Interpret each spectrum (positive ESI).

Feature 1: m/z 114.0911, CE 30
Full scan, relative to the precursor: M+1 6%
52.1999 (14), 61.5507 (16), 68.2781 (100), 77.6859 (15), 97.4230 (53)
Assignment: Best ion formula, uncertain: C6H12NO+. This scan alone may not settle the call. Some main peaks are unassigned, so the spectrum may be mixed. Retention time: 8.6 min.

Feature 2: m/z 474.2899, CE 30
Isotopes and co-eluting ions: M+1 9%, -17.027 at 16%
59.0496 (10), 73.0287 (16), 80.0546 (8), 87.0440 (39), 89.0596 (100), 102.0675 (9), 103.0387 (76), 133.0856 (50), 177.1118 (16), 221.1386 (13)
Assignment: Likely multiply charged ion. Another ion of the same compound would help confirm this. Retention time: 8.6 min.

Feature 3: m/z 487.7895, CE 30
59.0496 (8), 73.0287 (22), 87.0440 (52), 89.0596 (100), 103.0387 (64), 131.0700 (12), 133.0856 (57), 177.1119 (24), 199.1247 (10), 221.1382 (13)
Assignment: Small ions: 131.0700 C6H11O3+, 103.0387 C4H7O3+, 89.0596 C4H9O2+, 87.0440 C4H7O2+, 73.0287 C3H5O2+, 59.0496 C3H7O+. Possible markers: 89.0596 (polyethylene glycol unit). The spectrum may be mixed. Retention time: 8.6 min.

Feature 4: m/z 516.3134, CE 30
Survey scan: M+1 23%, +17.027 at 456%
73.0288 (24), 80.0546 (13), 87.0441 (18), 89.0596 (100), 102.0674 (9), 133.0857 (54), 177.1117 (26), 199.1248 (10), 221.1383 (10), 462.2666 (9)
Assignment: Likely multiply charged ion. Another ion of the same compound would help confirm this. Retention time: 8.7 min.

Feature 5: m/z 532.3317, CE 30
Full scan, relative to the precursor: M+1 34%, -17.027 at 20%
59.0497 (8, C3H7O+), 73.0288 (100, C3H5O2+), 87.0440 (43, C4H7O2+), 89.0597 (46, C4H9O2+), 101.0596 (28, C5H9O2+), 103.0389 (11, C4H7O3+), 133.0857 (26), 177.1122 (11, C8H17O4+), 459.2805 (4, C20H43O11+), 515.3077 (6)
Assignment: Best ion formula, uncertain: C23H50NO12+. This spectrum alone may not be enough to confirm it. Retention time: 8.6 min.

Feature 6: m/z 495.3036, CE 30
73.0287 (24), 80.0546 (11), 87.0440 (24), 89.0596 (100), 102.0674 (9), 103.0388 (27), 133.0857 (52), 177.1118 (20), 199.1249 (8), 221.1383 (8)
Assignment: Small ions: 103.0388 C4H7O3+, 89.0596 C4H9O2+, 87.0440 C4H7O2+, 73.0287 C3H5O2+. Possible markers: 89.0596 (polyethylene glycol unit). The spectrum may be mixed. Retention time: 8.7 min.

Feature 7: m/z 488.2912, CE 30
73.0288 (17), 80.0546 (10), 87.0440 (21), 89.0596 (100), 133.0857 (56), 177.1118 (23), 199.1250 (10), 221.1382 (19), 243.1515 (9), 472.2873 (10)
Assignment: Small ions: 89.0596 C4H9O2+, 87.0440 C4H7O2+, 73.0288 C3H5O2+. Possible markers: 89.0596 (polyethylene glycol unit). The spectrum may be mixed. Retention time: 8.6 min.

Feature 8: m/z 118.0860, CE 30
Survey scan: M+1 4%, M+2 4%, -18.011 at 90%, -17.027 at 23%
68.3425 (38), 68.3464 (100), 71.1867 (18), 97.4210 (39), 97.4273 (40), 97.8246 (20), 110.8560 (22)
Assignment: Best ion formula, uncertain: C5H12NO2+. This scan alone may not settle the call. Some main peaks are unassigned, so the spectrum may be mixed. Retention time: 8.6 min.

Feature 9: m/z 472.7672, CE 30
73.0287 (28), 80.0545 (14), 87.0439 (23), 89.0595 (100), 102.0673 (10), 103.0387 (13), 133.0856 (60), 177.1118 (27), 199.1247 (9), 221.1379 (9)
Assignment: Small ions: 103.0387 C4H7O3+, 89.0595 C4H9O2+, 87.0439 C4H7O2+, 73.0287 C3H5O2+. Possible markers: 89.0595 (polyethylene glycol unit). The spectrum may be mixed. Retention time: 8.6 min.

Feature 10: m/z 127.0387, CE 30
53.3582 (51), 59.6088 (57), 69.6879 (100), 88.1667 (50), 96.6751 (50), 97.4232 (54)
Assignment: Best ion formula, uncertain: C6H7O3+. Another ion of the same compound would help confirm this. Some main peaks are unassigned, so the spectrum may be mixed. The spectrum may be mixed. Retention time: 8.6 min.

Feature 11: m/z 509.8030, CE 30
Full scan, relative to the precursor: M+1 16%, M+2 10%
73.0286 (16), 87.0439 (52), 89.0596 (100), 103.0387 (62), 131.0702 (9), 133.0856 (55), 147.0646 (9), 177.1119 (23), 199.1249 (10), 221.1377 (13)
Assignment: Small ions: 131.0702 C6H11O3+, 103.0387 C4H7O3+, 89.0596 C4H9O2+, 87.0439 C4H7O2+, 73.0286 C3H5O2+. Possible markers: 89.0596 (polyethylene glycol unit). Retention time: 8.7 min.

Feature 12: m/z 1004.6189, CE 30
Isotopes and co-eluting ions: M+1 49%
73.0287 (4), 87.0440 (30, C4H7O2+), 89.0596 (100, C4H9O2+ (piece *CCOCCO)), 131.0700 (6, C6H11O3+), 133.0856 (46), 175.0964 (4, C8H15O4+), 177.1118 (15, C8H17O4+ (piece *CCOCCOCCOCCO)), 221.1380 (4), 987.5920 (24, C44H91O23+), 1004.6185 (50, C44H94NO23+ (precursor))
Assignment: [M+NH4]+ of C44H90O23, probably OCCOCCOCCOCCOCCOCCOCCOCCOCCOCCOCCOCCOCCOCCOCCOCCOCCOCCOCCOCCOCCOCCO. Class: Organooxygen compounds. Retention time: 8.7 min.
Structure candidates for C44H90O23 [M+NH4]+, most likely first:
OCCOCCOCCOCCOCCOCCOCCOCCOCCOCCOCCOCCOCCOCCOCCOCCOCCOCCOCCOCCOCCOCCO, p=0.73
none of these, p=0.27

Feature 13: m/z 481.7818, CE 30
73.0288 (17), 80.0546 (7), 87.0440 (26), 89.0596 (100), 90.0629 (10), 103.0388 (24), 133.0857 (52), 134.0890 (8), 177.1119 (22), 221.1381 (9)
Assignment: Small ions: 103.0388 C4H7O3+, 89.0596 C4H9O2+, 87.0440 C4H7O2+, 73.0288 C3H5O2+. Possible markers: 89.0596 (polyethylene glycol unit). The spectrum may be mixed. Retention time: 8.6 min.

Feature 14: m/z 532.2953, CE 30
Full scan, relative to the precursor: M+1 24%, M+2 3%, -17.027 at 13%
73.0287 (100, C3H5O2+), 87.0440 (8, C4H7O2+), 89.0596 (31, C4H9O2+), 103.0387 (4, C4H7O3+), 133.0856 (17), 177.1118 (6, C8H17O4+), 205.1068 (7, C9H17O5+), 459.2784 (3), 487.2749 (5, C21H43O12+), 532.2959 (26, C22H46NO13+ (precursor))
Assignment: Likely formula C22H42O13 ([M+NH4]+, ion C22H46NO13+). Class: Carboxylic acids and derivatives. Retention time: 8.7 min.
Structure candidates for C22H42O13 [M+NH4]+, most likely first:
O=C(O)CCOCCOCCOCCOCCOCCOCCOCCOCCOCCC(=O)O, p=0.18
O=COCCOCCOCCOCCOCCOCCOCCOCCOCCOCCOC=O (in silico), p=0.09
O=CC(=O)OCCOCCOCCOCCOCCOCCOCCOCCOCCOCCO (in silico), p=0.03
none of these, p=0.70

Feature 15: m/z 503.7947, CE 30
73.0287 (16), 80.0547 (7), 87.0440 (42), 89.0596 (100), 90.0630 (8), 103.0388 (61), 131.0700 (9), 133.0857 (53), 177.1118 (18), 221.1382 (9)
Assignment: Small ions: 131.0700 C6H11O3+, 103.0388 C4H7O3+, 89.0596 C4H9O2+, 87.0440 C4H7O2+, 73.0287 C3H5O2+. Possible markers: 89.0596 (polyethylene glycol unit). The spectrum may be mixed. Retention time: 8.7 min.

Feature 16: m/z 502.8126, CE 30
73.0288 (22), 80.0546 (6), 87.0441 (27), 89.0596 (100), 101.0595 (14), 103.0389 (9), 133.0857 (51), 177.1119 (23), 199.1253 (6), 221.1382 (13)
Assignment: Small ions: 103.0389 C4H7O3+, 101.0595 C5H9O2+, 89.0596 C4H9O2+, 87.0441 C4H7O2+, 73.0288 C3H5O2+. Possible markers: 89.0596 (polyethylene glycol unit). The spectrum may be mixed. Retention time: 8.6 min.

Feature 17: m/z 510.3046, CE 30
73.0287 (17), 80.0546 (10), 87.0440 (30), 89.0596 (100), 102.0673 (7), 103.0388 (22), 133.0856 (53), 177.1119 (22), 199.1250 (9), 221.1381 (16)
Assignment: Ranked ion formulas (unconfirmed): C27H44NO8+ (score 0.51, explains 75%). If C27H44NO8+: fragment formulas: 103.0388 C4H7O3+, 87.0440 C4H7O2+, 73.0287 C3H5O2+. The spectrum may be mixed. Retention time: 8.7 min.

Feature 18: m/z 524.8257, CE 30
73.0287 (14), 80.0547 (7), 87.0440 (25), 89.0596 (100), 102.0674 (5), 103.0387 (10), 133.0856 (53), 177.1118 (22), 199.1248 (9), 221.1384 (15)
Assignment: Likely multiply charged ion. Another ion of the same compound would help confirm this. The spectrum may be mixed. Retention time: 8.7 min.

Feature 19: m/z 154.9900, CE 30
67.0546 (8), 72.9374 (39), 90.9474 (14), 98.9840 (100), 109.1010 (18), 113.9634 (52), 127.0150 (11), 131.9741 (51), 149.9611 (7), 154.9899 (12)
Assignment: Likely inorganic or metal-containing ion. The spectrum may be mixed. Retention time: 8.7 min.

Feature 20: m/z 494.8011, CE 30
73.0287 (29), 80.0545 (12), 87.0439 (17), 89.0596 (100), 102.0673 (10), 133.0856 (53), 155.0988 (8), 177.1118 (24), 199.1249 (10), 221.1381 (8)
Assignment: Small ions: 89.0596 C4H9O2+, 87.0439 C4H7O2+, 73.0287 C3H5O2+. Possible markers: 89.0596 (polyethylene glycol unit). The spectrum may be mixed. Retention time: 8.6 min.

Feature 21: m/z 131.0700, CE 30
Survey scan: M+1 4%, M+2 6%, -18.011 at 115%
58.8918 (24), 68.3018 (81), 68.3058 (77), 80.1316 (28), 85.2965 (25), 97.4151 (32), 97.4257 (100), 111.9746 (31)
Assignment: Best ion formula, uncertain: C6H11O3+. Another ion of the same compound would help confirm this. Some main peaks are unassigned, so the spectrum may be mixed. Retention time: 8.6 min.

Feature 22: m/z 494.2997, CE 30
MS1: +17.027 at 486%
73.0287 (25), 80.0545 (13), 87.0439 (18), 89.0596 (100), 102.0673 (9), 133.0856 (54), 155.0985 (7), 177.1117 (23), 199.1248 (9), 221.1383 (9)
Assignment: Likely multiply charged ion. Another ion of the same compound would help confirm this. Retention time: 8.6 min.

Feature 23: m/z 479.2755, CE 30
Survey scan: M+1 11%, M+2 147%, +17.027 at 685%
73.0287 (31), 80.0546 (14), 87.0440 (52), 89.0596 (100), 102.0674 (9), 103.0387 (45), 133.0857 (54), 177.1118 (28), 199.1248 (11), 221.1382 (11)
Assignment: Ranked ion formulas (unconfirmed): C23H44O8P+ (score 0.77, explains 93%); C24H44ClO7+ (score 0.13, explains 89%). Top candidate: [M+H]+ of C23H43O8P. If C23H44O8P+: peaks explained: 221.1382 C10H21O5+, 177.1118 C8H17O4+, 103.0387 C4H7O3+, 89.0596 C4H9O2+, 87.0440 C4H7O2+, 73.0287 C3H5O2+. Retention time: 8.6 min.

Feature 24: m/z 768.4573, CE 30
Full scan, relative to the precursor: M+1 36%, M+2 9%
73.0287 (100, C3H5O2+), 73.0651 (3), 87.0440 (11, C4H7O2+), 89.0596 (50, C4H9O2+), 117.0543 (4), 133.0856 (26), 177.1117 (8, C8H17O4+), 205.1065 (8, C9H17O5+), 751.4303 (6, C33H67O18+), 768.4572 (19, C33H70NO18+ (precursor))
Assignment: Likely formula C33H66O18 ([M+NH4]+, ion C33H70NO18+). Retention time: 8.7 min.
Structure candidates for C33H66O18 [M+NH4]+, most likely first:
O=C(O)CCOCCOCCOCCOCCOCCOCCOCCOCCOCCOCCOCCOCCOCCOCCOCCO, p=0.20
COC(=O)COCCOCCOCCOCCOCCOCCOCCOCCOCCOCCOCCOCCOCCOCCOCCO, p=0.11
O=COCCOCCOCCOCCOCCOCCOCCOCCOCCOCCOCCOCCOCCOCCOCCOCCO (in silico), p=0.09
none of these, p=0.60

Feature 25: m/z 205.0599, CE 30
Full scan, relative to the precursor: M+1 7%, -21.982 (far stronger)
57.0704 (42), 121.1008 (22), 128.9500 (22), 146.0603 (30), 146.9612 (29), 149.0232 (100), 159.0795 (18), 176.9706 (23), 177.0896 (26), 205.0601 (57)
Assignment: The ion is C6H15NaO4P+. Another ion of the same compound would help confirm this. Some main peaks are unassigned, so the spectrum may be mixed. Retention time: 8.6 min.

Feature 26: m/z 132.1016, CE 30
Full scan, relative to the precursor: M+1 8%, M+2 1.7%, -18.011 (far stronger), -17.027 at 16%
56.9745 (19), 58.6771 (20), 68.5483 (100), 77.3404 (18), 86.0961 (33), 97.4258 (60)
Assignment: The ion is C6H14NO2+. This scan alone may not settle the call. Some main peaks are unassigned, so the spectrum may be mixed. Retention time: 8.7 min.

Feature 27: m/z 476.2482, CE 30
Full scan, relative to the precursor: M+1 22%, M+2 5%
87.0439 (12, C4H7O2+), 89.0595 (25, C4H9O2+), 103.0386 (16, C4H7O3+), 133.0853 (13), 155.8526 (6), 177.1118 (9, C8H17O4+), 193.0493 (67, C10H9O4+), 237.0755 (73, C12H13O5+), 431.1905 (38, C20H31O10+), 476.2469 (100, C22H38NO10+ (precursor))
Assignment: Likely formula C22H34O10 ([M+NH4]+, ion C22H38NO10+). Retention time: 8.6 min.

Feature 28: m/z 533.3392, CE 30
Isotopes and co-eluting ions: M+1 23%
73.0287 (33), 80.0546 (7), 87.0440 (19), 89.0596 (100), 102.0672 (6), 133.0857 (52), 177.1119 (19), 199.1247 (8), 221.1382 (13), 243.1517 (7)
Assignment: Small ions: 89.0596 C4H9O2+, 87.0440 C4H7O2+, 73.0287 C3H5O2+. Possible markers: 89.0596 (polyethylene glycol unit). Retention time: 8.7 min.

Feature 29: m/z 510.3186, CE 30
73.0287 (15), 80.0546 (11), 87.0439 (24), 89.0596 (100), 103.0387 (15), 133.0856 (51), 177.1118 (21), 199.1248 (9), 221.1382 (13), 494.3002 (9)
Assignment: Small ions: 103.0387 C4H7O3+, 89.0596 C4H9O2+, 87.0439 C4H7O2+, 73.0287 C3H5O2+. Possible markers: 89.0596 (polyethylene glycol unit). The spectrum may be mixed. Retention time: 8.6 min.

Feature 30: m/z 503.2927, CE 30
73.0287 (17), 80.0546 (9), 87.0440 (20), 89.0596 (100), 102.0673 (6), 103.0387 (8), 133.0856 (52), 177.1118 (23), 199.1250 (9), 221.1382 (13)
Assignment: Small ions: 103.0387 C4H7O3+, 89.0596 C4H9O2+, 87.0440 C4H7O2+, 73.0287 C3H5O2+. Possible markers: 89.0596 (polyethylene glycol unit). The spectrum may be mixed. Retention time: 8.6 min.

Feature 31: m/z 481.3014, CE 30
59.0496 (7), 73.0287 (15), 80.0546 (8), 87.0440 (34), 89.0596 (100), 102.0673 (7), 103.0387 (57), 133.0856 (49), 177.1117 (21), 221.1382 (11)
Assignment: Small ions: 103.0387 C4H7O3+, 89.0596 C4H9O2+, 87.0440 C4H7O2+, 73.0287 C3H5O2+, 59.0496 C3H7O+. Possible markers: 89.0596 (polyethylene glycol unit). Ranked ion formulas (unconfirmed): C24H41N4O6+ (score 0.26, explains 84%). The spectrum may be mixed. Retention time: 8.6 min.

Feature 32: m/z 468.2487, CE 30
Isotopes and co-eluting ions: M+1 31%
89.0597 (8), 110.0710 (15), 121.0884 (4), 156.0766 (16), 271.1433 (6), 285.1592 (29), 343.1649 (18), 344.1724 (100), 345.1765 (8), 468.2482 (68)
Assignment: Ranked ion formulas (unconfirmed): C26H34N3O5+ (score 0.77, explains 84%). Top candidate: [M+H]+ of C26H33N3O5. If C26H34N3O5+: main product ions: 343.1649 C19H23N2O4+, 285.1592 C17H21N2O2+, 271.1433 C16H19N2O2+, 156.0766 C6H10N3O2+, 110.0710 C5H8N3+. Retention time: 8.6 min.

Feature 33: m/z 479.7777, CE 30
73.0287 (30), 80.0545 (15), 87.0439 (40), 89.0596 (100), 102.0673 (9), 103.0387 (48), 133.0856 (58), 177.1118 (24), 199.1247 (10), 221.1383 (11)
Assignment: Small ions: 103.0387 C4H7O3+, 89.0596 C4H9O2+, 87.0439 C4H7O2+, 73.0287 C3H5O2+. Possible markers: 89.0596 (polyethylene glycol unit). The spectrum may be mixed. Retention time: 8.6 min.

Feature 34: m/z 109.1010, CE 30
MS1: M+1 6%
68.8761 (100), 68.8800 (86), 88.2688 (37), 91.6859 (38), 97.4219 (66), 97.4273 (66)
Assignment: Best ion formula, uncertain: C8H13+. Possibly formed in the source. Some main peaks are unassigned, so the spectrum may be mixed. Retention time: 8.7 min.

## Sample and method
Instrument: Thermo Scientific Q Exactive Plus
Accession: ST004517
